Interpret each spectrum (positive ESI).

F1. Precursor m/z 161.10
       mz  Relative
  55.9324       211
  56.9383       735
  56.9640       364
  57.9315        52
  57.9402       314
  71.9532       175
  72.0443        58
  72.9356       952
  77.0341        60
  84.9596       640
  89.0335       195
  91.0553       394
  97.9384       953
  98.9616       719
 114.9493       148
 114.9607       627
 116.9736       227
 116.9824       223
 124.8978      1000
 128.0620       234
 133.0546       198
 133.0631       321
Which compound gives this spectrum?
Reads as inorganic or metal-containing ion. A better scan would help confirm this. Retention 0.6 min.

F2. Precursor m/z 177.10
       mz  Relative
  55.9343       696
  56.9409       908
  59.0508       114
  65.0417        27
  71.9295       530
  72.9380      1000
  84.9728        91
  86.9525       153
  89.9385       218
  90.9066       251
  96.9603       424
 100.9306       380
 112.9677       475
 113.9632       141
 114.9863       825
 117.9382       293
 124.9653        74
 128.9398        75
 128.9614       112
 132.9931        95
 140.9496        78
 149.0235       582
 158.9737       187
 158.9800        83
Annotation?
Reads as inorganic or metal-containing ion. Retention 0.6 min.

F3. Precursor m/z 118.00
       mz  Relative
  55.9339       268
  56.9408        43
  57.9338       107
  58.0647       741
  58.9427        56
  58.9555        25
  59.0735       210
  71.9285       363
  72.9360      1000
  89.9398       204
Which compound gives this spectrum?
Reads as inorganic or metal-containing ion. Retention 0.6 min.

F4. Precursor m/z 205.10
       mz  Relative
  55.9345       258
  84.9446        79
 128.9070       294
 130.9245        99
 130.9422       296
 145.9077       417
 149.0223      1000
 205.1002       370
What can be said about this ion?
Reads as inorganic or metal-containing ion. A better scan would help confirm this. Retention 0.6 min.

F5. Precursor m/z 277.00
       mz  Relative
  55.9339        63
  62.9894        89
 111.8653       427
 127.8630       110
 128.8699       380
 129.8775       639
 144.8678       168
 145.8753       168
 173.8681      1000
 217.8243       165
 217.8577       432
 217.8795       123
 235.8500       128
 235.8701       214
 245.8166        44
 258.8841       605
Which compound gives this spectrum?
Reads as inorganic or metal-containing ion. Retention 0.6 min.

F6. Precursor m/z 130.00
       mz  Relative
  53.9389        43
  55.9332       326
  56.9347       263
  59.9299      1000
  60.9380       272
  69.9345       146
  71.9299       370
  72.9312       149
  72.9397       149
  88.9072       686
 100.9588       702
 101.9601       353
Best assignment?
Reads as inorganic or metal-containing ion. Retention 0.6 min.

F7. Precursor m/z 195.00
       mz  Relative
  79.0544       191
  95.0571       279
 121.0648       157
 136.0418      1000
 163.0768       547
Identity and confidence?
Reads as inorganic or metal-containing ion. A better scan would help confirm this. Retention 0.6 min.

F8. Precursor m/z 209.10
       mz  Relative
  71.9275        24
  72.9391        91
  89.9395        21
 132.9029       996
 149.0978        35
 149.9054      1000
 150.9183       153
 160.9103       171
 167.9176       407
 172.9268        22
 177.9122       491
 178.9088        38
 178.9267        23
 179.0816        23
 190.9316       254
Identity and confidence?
Reads as inorganic or metal-containing ion. Retention 0.6 min.

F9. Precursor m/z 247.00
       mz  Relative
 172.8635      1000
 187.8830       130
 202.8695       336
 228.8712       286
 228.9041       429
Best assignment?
Reads as inorganic or metal-containing ion. A better scan would help confirm this. Retention 0.6 min.

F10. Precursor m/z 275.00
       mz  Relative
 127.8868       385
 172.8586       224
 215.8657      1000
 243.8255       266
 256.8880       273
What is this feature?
Reads as inorganic or metal-containing ion. A better scan would help confirm this. Retention 0.6 min.

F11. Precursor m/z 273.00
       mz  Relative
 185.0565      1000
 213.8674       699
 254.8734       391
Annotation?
Reads as inorganic or metal-containing ion. A better scan would help confirm this. Retention 0.6 min.

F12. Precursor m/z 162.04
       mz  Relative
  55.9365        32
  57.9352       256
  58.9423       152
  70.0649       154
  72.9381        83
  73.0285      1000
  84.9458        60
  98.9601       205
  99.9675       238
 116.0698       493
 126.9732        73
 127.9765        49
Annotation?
No confident match or formula. Retention 0.7 min.

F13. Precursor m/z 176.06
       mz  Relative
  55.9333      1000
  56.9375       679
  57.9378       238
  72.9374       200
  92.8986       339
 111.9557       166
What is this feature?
Reads as inorganic or metal-containing ion. A better scan would help confirm this. Retention 0.7 min.

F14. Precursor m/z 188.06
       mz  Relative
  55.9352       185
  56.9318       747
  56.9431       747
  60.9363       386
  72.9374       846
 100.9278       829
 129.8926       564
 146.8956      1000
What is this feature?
Reads as inorganic or metal-containing ion. A better scan would help confirm this. Retention 0.7 min.

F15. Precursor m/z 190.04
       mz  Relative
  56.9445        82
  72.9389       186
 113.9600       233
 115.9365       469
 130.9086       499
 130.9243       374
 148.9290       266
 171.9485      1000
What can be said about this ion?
Reads as inorganic or metal-containing ion. A better scan would help confirm this. Retention 0.7 min.

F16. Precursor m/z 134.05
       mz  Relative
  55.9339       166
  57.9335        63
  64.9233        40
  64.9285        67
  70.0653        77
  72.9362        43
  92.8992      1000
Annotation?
Reads as inorganic or metal-containing ion. Retention 0.7 min.

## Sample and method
Acquired on: ABI Sciex 5600 TripleTOF
Preparation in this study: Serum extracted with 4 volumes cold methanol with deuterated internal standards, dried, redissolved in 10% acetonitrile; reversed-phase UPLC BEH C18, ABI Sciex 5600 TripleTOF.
Run type: standard
Sample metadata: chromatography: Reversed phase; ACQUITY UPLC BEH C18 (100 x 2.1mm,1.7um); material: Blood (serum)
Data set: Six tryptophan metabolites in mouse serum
